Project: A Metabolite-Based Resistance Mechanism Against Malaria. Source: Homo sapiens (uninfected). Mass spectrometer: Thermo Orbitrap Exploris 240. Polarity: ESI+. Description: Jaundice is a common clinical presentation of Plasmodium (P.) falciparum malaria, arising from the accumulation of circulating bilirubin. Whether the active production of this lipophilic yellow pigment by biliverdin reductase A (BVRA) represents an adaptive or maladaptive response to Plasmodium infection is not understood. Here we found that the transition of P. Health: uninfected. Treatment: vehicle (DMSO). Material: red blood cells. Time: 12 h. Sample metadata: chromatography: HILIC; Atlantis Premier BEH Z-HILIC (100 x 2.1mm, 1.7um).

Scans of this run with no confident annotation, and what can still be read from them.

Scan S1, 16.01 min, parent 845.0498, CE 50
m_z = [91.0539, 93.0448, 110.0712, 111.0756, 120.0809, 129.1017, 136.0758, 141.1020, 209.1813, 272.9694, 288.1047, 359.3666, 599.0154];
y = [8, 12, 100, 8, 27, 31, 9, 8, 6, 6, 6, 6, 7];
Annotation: Unknown.

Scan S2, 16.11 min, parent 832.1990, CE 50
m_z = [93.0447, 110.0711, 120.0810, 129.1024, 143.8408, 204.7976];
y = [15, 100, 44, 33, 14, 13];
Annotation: Unassigned. The spectrum may be mixed.

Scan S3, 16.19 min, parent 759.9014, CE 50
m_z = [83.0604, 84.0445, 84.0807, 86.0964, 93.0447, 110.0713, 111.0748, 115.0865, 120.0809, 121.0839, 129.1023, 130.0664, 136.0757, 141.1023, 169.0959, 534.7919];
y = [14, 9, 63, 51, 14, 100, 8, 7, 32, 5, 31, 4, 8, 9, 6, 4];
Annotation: No annotation. The spectrum may be mixed.

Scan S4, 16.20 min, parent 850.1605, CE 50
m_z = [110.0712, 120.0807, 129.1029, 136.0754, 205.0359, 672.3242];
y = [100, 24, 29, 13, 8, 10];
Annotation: Not annotated. The spectrum may be mixed.

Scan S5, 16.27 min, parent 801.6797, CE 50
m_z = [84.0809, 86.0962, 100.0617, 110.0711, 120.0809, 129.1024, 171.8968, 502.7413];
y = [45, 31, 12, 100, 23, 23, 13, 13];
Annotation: No confident match or formula. The spectrum may be mixed.

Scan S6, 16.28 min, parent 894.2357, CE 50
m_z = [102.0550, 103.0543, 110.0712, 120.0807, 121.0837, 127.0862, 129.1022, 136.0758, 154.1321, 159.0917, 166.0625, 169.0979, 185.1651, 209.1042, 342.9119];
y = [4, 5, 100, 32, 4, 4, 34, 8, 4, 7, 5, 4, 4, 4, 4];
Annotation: Not annotated. The spectrum may be mixed.

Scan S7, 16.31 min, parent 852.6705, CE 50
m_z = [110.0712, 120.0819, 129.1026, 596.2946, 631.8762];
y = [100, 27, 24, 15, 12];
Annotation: No annotation.

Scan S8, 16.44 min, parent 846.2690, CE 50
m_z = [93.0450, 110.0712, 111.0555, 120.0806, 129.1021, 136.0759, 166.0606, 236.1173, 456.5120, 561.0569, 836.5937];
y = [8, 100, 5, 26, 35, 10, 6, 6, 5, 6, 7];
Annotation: Not annotated. The spectrum may be mixed.

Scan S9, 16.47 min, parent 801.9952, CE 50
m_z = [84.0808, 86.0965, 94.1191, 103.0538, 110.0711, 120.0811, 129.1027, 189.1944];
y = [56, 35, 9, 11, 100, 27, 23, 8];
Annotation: Not annotated. The spectrum may be mixed.

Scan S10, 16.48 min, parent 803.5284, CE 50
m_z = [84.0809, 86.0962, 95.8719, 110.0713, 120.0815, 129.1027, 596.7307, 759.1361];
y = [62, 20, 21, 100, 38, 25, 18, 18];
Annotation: No annotation.

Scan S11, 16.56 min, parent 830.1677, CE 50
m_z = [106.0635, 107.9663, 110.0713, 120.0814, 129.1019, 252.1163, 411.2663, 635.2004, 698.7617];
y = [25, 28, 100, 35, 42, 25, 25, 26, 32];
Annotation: Unassigned. The spectrum may be mixed.

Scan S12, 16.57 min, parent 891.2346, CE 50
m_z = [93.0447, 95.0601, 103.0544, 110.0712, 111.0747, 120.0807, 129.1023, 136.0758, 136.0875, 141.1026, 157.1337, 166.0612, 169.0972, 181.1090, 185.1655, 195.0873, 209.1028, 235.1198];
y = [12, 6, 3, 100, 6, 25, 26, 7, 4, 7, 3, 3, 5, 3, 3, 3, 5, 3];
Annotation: Unassigned. The spectrum may be mixed.

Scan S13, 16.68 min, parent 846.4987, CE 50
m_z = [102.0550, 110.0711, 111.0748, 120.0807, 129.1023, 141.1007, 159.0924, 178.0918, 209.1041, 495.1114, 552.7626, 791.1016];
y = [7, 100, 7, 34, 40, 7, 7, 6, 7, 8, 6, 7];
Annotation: Unknown. The spectrum may be mixed.

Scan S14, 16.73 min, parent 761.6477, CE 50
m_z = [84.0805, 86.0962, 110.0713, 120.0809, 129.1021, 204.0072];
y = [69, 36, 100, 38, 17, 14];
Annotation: No annotation. The spectrum may be mixed.

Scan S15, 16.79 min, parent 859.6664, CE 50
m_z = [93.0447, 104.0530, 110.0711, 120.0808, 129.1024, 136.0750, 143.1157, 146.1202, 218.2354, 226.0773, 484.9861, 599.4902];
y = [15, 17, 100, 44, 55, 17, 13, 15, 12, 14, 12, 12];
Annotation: Not annotated. The spectrum may be mixed.

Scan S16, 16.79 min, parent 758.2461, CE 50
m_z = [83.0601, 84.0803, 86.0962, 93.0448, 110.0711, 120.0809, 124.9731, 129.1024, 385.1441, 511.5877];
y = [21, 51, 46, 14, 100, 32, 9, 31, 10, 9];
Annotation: No confident match or formula. The spectrum may be mixed.

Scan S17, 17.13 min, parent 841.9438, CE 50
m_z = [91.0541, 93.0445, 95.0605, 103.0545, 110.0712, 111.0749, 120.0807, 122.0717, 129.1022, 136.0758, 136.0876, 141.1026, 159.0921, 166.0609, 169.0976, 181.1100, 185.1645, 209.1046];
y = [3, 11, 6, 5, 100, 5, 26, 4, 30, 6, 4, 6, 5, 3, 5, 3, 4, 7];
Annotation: Unknown. The spectrum may be mixed.

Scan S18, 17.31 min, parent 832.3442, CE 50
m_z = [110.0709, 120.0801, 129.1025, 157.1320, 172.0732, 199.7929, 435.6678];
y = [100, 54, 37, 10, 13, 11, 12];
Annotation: No annotation. The spectrum may be mixed.

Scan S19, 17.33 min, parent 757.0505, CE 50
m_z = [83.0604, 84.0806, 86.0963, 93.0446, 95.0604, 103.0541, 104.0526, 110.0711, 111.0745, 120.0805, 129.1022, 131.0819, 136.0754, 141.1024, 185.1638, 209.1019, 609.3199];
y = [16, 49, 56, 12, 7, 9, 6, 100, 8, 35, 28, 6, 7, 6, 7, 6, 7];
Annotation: No annotation.

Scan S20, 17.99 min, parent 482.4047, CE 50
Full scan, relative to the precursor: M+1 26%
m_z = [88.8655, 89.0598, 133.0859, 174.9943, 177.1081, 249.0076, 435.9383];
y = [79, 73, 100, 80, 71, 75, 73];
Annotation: Ion formula probably C25H56NO7+. The call may need more than this one scan. Some main peaks are unassigned, so the spectrum may be mixed.

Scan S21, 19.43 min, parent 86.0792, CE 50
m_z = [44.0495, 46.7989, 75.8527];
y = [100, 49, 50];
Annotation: C4H9N2+; most likely C4H8N2 as [M+H]+. No structure assigned. The selected precursor is its M+1 isotope peak. The spectrum may be mixed.
